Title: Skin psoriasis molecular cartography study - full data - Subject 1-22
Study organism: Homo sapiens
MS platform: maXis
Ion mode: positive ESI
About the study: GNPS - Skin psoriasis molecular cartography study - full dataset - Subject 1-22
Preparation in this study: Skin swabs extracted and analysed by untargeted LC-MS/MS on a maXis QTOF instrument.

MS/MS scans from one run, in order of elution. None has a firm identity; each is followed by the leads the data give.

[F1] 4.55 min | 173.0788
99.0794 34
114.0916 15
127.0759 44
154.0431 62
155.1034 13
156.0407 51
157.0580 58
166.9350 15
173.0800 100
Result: Neutral losses: C2H2O3 to 99.0794. No confident formula. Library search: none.

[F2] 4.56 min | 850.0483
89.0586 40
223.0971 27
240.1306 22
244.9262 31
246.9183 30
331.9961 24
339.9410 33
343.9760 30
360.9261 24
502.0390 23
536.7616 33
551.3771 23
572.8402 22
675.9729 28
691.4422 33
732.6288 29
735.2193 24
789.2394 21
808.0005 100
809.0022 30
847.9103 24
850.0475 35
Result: Neutral losses: C3H6 to 808.0005. No confident formula. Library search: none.

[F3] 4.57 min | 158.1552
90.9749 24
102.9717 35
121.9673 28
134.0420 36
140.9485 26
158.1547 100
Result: Tentative composition C9H20NO+. A better scan would help confirm this. Much of the strong signal is not assigned to this ion.
